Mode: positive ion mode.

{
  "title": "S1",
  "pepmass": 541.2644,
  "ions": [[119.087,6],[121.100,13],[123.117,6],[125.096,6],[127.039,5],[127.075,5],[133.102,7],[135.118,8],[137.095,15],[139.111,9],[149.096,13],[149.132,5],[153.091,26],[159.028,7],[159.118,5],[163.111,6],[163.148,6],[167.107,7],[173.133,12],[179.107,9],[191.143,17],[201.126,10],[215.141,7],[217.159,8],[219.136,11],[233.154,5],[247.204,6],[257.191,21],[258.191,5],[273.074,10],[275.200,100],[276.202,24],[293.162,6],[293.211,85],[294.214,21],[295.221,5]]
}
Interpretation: Fragments: 293.211 C18H29O3+, 275.200 C18H27O2+, 153.091 C9H13O2+. Ion C27H41O11+, likely [M+H]+ of C27H40O11; structure open. (p = 0.78). RT 294 s.

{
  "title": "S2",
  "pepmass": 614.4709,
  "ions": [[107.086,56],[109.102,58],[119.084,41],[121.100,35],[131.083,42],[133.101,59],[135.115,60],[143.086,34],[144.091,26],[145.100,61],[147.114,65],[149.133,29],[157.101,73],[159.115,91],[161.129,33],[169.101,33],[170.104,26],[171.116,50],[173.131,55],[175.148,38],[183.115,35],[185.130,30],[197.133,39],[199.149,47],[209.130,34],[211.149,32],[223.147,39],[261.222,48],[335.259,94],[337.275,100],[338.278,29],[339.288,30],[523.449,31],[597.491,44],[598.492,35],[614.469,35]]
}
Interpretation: Peaks explained: 157.101 C12H13+, 133.101 C10H13+, 109.102 C8H13+, 107.086 C8H11+. Ion formula probably C45H60N+. RT 594 s.

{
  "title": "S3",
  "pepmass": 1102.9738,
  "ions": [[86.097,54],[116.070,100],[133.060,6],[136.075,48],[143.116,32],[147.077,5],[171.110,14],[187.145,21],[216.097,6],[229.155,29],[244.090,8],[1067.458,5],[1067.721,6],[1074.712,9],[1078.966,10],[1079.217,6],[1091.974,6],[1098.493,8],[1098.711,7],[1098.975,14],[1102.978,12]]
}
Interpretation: Fragments with one fitting formula: 116.070 C5H10NO2+, 86.097 C5H12N+. Commonly read as 86.097 (leucine or isoleucine immonium), though other structures fit. RT 319 s.

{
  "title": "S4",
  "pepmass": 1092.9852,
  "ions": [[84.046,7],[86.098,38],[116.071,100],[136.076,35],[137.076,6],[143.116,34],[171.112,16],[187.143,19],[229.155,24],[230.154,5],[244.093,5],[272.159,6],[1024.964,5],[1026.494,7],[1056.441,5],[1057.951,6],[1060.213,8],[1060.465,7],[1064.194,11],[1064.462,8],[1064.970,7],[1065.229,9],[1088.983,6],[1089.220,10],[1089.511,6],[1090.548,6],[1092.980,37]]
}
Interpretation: Fragments with one fitting formula: 136.076 C8H10NO+, 116.071 C5H10NO2+. Commonly read as 136.076 (tyrosine immonium), though other structures fit. RT 315 s.

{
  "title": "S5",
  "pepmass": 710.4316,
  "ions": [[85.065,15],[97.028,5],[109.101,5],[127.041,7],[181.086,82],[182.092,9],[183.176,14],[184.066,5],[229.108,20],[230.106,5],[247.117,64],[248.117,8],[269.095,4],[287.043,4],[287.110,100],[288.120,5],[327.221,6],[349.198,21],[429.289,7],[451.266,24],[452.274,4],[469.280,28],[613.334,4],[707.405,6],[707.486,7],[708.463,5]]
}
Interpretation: Fragments with one fitting formula: 97.028 C5H5O2+, 85.065 C5H9O+. RT 489 s.

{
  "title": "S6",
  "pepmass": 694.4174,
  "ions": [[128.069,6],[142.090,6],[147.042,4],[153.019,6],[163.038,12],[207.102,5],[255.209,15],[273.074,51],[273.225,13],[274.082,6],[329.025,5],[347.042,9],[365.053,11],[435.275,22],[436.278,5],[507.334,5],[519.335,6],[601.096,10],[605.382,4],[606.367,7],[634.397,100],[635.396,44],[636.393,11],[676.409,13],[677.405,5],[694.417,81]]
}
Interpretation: Mass differences fit H2O to 676.409, C2H4O2 to 634.397. RT 292 s.

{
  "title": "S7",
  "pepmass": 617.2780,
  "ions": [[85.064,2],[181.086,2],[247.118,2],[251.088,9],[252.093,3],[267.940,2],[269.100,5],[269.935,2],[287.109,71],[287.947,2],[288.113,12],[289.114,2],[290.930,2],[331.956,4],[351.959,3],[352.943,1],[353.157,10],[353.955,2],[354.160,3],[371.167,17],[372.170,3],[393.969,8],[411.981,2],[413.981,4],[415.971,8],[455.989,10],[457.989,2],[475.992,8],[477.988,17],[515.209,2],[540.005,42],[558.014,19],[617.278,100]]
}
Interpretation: Ion C27H46NaO14+, likely [M+Na]+ of C27H46O14; structure open. RT 352 s.

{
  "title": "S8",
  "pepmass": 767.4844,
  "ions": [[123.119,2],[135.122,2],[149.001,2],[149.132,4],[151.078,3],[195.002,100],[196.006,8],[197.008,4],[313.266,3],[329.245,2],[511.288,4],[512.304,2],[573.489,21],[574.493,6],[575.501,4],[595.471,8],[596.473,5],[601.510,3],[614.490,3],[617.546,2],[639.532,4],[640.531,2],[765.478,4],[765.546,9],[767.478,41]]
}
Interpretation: Ion C40H73NaO10P+, likely [M+Na]+ of C40H73O10P; structure open. Class: Glycerophospholipids. (p = 0.86). RT 680 s.

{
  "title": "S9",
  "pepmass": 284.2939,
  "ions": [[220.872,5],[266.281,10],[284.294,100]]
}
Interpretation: The ion is C18H38NO+. This scan alone may not settle the call. RT 586 s.

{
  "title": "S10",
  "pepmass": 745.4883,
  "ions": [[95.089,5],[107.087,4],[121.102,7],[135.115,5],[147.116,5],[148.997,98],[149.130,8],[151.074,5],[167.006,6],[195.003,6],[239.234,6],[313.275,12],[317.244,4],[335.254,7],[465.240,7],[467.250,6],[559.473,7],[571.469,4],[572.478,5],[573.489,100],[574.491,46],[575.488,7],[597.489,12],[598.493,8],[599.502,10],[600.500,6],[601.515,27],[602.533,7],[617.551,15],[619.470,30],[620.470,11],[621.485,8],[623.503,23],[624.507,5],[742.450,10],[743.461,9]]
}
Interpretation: Fragments with one fitting formula: 147.116 C11H15+, 121.102 C9H13+. RT 675 s.

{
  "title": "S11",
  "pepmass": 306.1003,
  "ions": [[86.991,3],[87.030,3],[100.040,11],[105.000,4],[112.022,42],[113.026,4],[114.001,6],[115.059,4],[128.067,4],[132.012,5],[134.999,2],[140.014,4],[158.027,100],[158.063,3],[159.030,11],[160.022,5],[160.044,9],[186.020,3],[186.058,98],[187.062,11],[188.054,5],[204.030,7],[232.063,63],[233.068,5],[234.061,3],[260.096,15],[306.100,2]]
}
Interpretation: Fragments: 232.063 C9H14NO4S+, 186.058 C8H12NO2S+, 158.027 C6H8NO2S+. Ion formula probably C12H20NO6S+. (p = 0.63). RT 301 s.

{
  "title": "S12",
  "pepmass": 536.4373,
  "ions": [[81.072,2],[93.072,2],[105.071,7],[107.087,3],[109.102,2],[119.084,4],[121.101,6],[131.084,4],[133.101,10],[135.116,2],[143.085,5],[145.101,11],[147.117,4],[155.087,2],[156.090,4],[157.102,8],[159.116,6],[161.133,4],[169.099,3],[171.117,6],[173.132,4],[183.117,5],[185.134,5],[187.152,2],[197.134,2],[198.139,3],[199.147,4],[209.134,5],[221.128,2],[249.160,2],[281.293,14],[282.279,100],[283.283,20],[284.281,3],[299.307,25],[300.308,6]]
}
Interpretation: Fragments with one fitting formula: 171.117 C13H15+, 159.116 C12H15+, 157.102 C12H13+, 145.101 C11H13+, 133.101 C10H13+. RT 716 s.

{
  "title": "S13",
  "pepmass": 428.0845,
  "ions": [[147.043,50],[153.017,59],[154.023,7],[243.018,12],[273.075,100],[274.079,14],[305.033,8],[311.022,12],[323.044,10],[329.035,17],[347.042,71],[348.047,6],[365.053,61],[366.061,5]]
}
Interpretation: Unknown. RT 290 s.

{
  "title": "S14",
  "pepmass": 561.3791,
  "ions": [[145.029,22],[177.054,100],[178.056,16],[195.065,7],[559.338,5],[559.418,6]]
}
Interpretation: Fragment formulas: 195.065 C10H11O4+, 177.054 C10H9O3+, 145.029 C9H5O2+. Likely COc1cc(C=CC(=O)OCC2COC(=O)CCCCCCCCCCCCCCCCCCCO2)ccc1O (C33H52O7, [M+H]+). (p = 0.71). RT 530 s.
Chance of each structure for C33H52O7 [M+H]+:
- COc1cc(C=CC(=O)OCC2COC(=O)CCCCCCCCCCCCCCCCCCCO2)ccc1O: 71%
- not listed: 29%

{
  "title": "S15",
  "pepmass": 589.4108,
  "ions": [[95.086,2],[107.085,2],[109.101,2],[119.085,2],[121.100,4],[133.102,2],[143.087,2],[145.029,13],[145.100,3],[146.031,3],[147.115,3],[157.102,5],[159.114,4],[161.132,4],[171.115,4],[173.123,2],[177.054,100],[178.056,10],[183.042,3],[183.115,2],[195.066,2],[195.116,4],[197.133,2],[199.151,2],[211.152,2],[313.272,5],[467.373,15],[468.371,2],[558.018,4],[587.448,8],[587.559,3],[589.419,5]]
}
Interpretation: Peaks explained: 467.373 C28H51O5+, 313.272 C19H37O3+, 177.054 C10H9O3+, 157.102 C12H13+, 145.029 C9H5O2+. Ion formula probably C35H57O7+. (p = 0.80). RT 560 s.
Chance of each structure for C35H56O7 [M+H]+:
- COc1cc(C=CC(=O)OCC2COC(=O)CCCCCCCCCCCCCCCCCCCCCO2)ccc1O: 40%
- not listed: 60%

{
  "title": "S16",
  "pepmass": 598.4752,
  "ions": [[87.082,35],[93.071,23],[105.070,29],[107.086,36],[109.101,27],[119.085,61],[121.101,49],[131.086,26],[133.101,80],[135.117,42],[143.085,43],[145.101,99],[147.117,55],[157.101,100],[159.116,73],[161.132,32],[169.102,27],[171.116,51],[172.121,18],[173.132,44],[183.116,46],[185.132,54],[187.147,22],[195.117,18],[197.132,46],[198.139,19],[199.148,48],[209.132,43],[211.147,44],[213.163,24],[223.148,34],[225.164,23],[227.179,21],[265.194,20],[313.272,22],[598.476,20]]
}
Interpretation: Fragments with one fitting formula: 159.116 C12H15+, 157.101 C12H13+, 145.101 C11H13+, 133.101 C10H13+, 119.085 C9H11+. RT 663 s.

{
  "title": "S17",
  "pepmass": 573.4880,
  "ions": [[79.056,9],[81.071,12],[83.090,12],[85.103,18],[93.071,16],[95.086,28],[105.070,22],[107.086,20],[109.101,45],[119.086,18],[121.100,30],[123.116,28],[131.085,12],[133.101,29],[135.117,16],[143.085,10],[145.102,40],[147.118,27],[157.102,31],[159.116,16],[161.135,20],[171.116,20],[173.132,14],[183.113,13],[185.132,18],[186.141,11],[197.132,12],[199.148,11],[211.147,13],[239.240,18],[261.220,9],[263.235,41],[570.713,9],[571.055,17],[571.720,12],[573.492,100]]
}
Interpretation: Fragments with one fitting formula: 157.102 C12H13+, 133.101 C10H13+, 121.100 C9H13+, 109.101 C8H13+, 95.086 C7H11+. RT 636 s.

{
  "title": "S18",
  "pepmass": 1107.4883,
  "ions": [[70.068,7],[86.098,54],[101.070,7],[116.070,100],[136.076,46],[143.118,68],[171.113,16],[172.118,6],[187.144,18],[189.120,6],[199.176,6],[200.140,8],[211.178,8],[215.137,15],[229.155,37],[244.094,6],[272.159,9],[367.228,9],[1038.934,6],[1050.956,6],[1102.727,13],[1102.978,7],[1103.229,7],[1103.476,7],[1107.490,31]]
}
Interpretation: Fragments with one fitting formula: 143.118 C7H15N2O+, 116.070 C5H10NO2+, 101.070 C4H9N2O+. RT 319 s.

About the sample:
Source given for the study: food metagenome
MS platform: maXis
Study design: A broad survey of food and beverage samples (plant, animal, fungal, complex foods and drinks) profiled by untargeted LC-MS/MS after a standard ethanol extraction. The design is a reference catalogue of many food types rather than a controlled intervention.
Setting: solid material, frozen
Food category: food_source_plant
Method: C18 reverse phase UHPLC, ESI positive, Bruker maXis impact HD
Extract: ethanol-water (19:1)
Material: Tomatoes_raw
Data set: GFOP - Food - Beverage - Data set 1
Tags: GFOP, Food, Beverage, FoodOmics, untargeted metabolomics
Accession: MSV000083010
